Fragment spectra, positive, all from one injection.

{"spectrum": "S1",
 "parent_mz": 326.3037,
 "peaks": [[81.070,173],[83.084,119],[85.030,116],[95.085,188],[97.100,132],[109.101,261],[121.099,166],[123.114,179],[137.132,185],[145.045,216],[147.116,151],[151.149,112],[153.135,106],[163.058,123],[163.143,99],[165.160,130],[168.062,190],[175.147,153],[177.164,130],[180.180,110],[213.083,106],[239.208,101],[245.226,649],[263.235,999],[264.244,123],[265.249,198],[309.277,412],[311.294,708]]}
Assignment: Composition C20H40NO2+; not identified further. (p = 0.95). RT = 48 s.
Annotated peaks: 81.070 C6H9+; 83.084 C6H11+; 95.085 C7H11+; 97.100 C7H13+; 109.101 C8H13+; 121.099 C9H13+; 137.132 C10H17+; 147.116 C11H15+; 175.147 C13H19+; 245.226 C18H29+; 263.235 C18H31O+; 265.249 C18H33O+; 309.277 C20H37O2+

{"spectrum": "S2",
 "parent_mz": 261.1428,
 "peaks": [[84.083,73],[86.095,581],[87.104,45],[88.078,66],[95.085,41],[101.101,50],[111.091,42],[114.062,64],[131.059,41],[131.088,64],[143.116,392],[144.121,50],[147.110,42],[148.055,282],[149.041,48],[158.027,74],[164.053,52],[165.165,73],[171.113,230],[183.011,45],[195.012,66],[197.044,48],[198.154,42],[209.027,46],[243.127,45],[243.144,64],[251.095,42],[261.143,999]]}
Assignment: C11H21N2O5+; most likely C11H20N2O5 as [M+H]+. No structure assigned. Class: Carboxylic acids and derivatives. A better scan would help confirm this. (p = 0.92). RT = 47 s.
Annotated peaks: 86.095 C5H12N+; 95.085 C7H11+; 111.091 C6H11N2+; 131.059 C8H7N2+; 143.116 C7H15N2O+; 164.053 C5H10NO5+; 171.113 C8H15N2O2+; 261.143 C11H21N2O5+ precursor
Structure candidates for C11H20N2O5 [M+H]+, most likely first: Leu-Glu, CC(C)CC(N)C(=O)NC(CCC(=O)O)C(=O)O: 8%; Isoleucylglutamate, CCC(C)C(N)C(=O)NC(CCC(=O)O)C(=O)O: 5%; not listed: 87%

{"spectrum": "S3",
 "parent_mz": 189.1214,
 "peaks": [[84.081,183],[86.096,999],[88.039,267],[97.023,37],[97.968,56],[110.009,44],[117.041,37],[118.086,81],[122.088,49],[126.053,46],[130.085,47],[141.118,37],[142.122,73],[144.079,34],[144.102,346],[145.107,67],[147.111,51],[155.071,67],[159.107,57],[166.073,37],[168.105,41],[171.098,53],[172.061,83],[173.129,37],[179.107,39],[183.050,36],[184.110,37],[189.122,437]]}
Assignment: C8H17N2O3+; most likely C8H16N2O3 as [M+H]+. No structure assigned. (p = 0.86). RT = 45 s.
Annotated peaks: 84.081 C5H10N+; 86.096 C5H12N+; 88.039 C3H6NO2+; 118.086 C5H12NO2+; 126.053 C6H8NO2+; 130.085 C6H12NO2+; 144.102 C7H14NO2+; 147.111 C6H15N2O2+; 189.122 C8H17N2O3+ precursor

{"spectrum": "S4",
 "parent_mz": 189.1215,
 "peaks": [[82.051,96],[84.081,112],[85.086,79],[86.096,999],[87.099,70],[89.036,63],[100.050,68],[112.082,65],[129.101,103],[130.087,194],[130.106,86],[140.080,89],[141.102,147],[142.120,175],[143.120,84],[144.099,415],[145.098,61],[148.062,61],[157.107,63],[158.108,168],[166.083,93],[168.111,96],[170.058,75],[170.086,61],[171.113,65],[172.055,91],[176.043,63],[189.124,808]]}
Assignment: C8H17N2O3+; most likely C8H16N2O3 as [M+H]+. No structure assigned. Class: Carboxylic acids and derivatives. (p = 0.80). RT = 46 s.
Annotated peaks: 84.081 C5H10N+; 86.096 C5H12N+; 129.101 C6H13N2O+; 141.102 C7H13N2O+; 189.124 C8H17N2O3+ precursor

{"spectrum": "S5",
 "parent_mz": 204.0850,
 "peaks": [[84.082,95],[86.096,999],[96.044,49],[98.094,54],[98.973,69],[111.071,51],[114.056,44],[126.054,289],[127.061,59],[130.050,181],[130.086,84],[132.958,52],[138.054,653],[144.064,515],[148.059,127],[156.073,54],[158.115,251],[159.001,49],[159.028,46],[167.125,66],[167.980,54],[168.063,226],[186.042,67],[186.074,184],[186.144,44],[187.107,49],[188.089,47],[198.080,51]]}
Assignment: C8H14NO5+; most likely C8H13NO5 as [M+H]+. No structure assigned. (p = 0.74). RT = 47 s.
Annotated peaks: 86.096 C5H12N+; 96.044 C5H6NO+; 114.056 C5H8NO2+; 126.054 C6H8NO2+; 130.050 C5H8NO3+; 130.086 C6H12NO2+; 138.054 C7H8NO2+; 144.064 C6H10NO3+; 148.059 C5H10NO4+; 159.028 C6H7O5+; 168.063 C8H10NO3+; 186.074 C8H12NO4+

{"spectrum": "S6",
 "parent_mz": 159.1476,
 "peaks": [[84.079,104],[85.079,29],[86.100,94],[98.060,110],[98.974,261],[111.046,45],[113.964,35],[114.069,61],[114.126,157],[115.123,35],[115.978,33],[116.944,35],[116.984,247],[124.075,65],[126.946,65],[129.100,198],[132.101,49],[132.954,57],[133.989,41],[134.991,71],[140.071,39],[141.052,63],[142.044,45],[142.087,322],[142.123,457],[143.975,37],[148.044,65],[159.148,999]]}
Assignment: C8H19N2O+; most likely C8H18N2O as [M+H]+. No structure assigned. RT = 44 s

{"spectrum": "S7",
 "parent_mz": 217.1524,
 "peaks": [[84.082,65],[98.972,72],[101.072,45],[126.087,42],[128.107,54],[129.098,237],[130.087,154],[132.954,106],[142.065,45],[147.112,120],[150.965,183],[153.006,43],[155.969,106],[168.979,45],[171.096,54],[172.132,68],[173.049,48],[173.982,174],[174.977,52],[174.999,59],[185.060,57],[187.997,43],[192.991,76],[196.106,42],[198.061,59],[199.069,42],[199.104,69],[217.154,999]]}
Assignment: Composition C10H21N2O3+; not identified further. A better scan would help confirm this. RT = 47 s

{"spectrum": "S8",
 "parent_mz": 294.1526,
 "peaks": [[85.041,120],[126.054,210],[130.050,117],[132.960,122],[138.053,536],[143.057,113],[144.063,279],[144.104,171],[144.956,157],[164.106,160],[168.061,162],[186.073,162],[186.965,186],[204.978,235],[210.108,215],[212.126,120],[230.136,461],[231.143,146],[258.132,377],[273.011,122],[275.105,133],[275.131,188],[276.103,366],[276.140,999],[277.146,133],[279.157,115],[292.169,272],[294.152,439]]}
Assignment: Ion formula probably C12H24NO7+. A better scan would help confirm this. (p = 0.81). RT = 47 s.
Annotated peaks: 126.054 C6H8NO2+; 130.050 C5H8NO3+; 138.053 C7H8NO2+; 144.063 C6H10NO3+; 164.106 C10H14NO+; 212.126 C11H18NO3+; 230.136 C11H20NO4+; 258.132 C12H20NO5+; 276.140 C12H22NO6+; 294.152 C12H24NO7+ precursor

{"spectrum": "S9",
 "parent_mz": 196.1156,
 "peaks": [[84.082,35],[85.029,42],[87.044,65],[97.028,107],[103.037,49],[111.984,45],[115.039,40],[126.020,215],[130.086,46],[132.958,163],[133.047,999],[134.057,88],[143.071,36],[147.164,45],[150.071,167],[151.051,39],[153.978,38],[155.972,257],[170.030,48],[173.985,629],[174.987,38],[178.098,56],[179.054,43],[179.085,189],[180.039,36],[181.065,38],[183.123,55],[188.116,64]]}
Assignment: Ion formula probably C7H18NO5+. A better scan would help confirm this. RT = 46 s

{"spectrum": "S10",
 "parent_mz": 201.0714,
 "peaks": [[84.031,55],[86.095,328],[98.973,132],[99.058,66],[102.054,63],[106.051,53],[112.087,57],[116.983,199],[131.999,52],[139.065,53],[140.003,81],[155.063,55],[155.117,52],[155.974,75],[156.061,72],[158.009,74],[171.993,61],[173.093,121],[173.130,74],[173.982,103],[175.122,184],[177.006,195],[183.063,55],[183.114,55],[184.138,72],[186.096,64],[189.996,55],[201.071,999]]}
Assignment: Formula: undetermined. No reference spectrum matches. RT = 46 s

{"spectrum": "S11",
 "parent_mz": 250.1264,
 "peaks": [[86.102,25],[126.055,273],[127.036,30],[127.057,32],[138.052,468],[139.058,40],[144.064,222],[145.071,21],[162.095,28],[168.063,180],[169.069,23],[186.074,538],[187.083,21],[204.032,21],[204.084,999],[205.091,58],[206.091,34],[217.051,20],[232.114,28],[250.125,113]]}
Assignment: [M+H]+ of C10H19NO6; best candidate, uncertain: CCOC1OC(CO)C(O)C(O)C1NC(C)=O. Class: Organooxygen compounds. (p = 0.61). RT = 43 s.
Annotated peaks: 126.055 C6H8NO2+; 144.064 C6H10NO3+; 168.063 C8H10NO3+; 186.074 C8H12NO4+; 204.084 C8H14NO5+; 250.125 C10H20NO6+ precursor
Structure candidates for C10H19NO6 [M+H]+, most likely first: CCOC1OC(CO)C(O)C(O)C1NC(C)=O: 61%; not listed: 39%

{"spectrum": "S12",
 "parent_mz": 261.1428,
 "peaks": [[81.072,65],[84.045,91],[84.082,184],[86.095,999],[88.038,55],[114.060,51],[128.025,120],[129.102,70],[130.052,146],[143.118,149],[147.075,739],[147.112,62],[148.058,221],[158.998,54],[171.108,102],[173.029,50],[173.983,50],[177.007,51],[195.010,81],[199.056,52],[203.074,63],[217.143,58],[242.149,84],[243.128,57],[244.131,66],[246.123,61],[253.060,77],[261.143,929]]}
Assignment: C11H21N2O5+; most likely C11H20N2O5 as [M+H]+. No structure assigned. Class: Carboxylic acids and derivatives. (p = 0.88). RT = 44 s.
Annotated peaks: 84.045 C4H6NO+; 84.082 C5H10N+; 86.095 C5H12N+; 88.038 C3H6NO2+; 129.102 C6H13N2O+; 147.075 C5H11N2O3+; 147.112 C6H15N2O2+; 148.058 C5H10NO4+; 261.143 C11H21N2O5+ precursor

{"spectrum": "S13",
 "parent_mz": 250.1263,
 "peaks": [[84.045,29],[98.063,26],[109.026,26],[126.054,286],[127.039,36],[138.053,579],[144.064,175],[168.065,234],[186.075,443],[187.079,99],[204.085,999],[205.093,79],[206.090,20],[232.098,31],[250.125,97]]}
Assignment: [M+H]+ of C10H19NO6; best candidate, uncertain: CCOC1OC(CO)C(O)C(O)C1NC(C)=O. Class: Organooxygen compounds. (p = 0.61). RT = 45 s.
Annotated peaks: 126.054 C6H8NO2+; 138.053 C7H8NO2+; 144.064 C6H10NO3+; 168.065 C8H10NO3+; 186.075 C8H12NO4+; 204.085 C8H14NO5+; 250.125 C10H20NO6+ precursor
Structure candidates for C10H19NO6 [M+H]+, most likely first: CCOC1OC(CO)C(O)C(O)C1NC(C)=O: 61%; not listed: 39%

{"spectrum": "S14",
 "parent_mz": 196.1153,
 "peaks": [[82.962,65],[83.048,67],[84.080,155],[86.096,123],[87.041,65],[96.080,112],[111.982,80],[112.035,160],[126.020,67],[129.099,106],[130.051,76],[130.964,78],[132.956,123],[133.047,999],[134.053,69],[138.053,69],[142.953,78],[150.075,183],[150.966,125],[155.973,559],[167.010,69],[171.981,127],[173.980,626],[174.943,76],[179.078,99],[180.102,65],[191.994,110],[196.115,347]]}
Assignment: Ion formula probably C7H18NO5+. A better scan would help confirm this. RT = 45 s

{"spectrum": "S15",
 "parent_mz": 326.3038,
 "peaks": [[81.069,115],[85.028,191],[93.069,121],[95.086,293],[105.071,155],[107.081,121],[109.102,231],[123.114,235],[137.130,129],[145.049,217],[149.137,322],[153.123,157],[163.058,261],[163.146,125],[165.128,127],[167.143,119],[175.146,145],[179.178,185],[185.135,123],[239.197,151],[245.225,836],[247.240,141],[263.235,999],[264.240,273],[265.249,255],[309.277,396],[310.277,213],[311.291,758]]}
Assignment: Composition C20H40NO2+; not identified further. (p = 0.95). RT = 47 s.
Annotated peaks: 81.069 C6H9+; 85.028 C4H5O2+; 93.069 C7H9+; 95.086 C7H11+; 109.102 C8H13+; 137.130 C10H17+; 163.146 C12H19+; 167.143 C11H19O+; 175.146 C13H19+; 179.178 C13H23+; 239.197 C15H27O2+; 245.225 C18H29+; 247.240 C18H31+; 263.235 C18H31O+; 265.249 C18H33O+; 309.277 C20H37O2+

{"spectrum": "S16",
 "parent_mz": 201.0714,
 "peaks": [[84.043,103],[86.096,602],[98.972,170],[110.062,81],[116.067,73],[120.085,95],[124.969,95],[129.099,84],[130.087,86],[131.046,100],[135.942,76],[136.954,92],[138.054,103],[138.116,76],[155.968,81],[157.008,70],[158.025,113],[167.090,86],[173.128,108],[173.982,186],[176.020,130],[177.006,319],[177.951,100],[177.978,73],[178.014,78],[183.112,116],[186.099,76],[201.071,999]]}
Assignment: Formula: undetermined. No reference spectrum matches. RT = 45 s

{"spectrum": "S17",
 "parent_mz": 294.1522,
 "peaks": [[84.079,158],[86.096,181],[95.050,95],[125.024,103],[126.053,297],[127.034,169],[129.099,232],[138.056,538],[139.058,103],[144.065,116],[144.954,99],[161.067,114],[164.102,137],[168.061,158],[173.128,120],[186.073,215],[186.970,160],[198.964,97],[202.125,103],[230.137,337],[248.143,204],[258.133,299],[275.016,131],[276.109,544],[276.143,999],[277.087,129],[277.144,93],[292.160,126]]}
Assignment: Ion formula probably C12H24NO7+. A better scan would help confirm this. (p = 0.81). RT = 48 s.
Annotated peaks: 84.079 C5H10N+; 86.096 C5H12N+; 95.050 C6H7O+; 126.053 C6H8NO2+; 144.065 C6H10NO3+; 230.137 C11H20NO4+; 258.133 C12H20NO5+; 276.143 C12H22NO6+

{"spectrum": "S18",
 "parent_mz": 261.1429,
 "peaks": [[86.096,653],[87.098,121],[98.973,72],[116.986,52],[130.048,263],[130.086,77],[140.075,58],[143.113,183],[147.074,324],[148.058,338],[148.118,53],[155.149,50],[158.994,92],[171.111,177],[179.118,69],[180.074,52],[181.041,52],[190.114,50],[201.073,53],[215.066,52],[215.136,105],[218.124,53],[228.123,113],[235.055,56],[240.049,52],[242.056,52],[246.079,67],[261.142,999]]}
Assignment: C11H21N2O5+; most likely C11H20N2O5 as [M+H]+. No structure assigned. Class: Carboxylic acids and derivatives. (p = 0.80). RT = 45 s.
Annotated peaks: 86.096 C5H12N+; 130.048 C5H8NO3+; 130.086 C6H12NO2+; 147.074 C5H11N2O3+; 148.058 C5H10NO4+; 171.111 C8H15N2O2+; 179.118 C10H15N2O+; 201.073 C9H13O5+; 215.136 C10H19N2O3+; 261.142 C11H21N2O5+ precursor

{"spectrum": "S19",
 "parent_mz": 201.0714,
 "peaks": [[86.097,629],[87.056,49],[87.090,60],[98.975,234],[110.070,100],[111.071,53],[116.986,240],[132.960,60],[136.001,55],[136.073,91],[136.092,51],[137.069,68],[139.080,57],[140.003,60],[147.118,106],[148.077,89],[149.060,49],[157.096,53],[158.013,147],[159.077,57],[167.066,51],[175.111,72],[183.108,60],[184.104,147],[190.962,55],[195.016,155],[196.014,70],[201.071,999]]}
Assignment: Small ions: 87.056 C3H7N2O+, 86.097 C5H12N+. Possible markers: 86.097 (leucine or isoleucine immonium). Formula: undetermined. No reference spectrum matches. RT = 47 s

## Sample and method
Sample origin: Mus musculus
Acquired on: maXis
Preparation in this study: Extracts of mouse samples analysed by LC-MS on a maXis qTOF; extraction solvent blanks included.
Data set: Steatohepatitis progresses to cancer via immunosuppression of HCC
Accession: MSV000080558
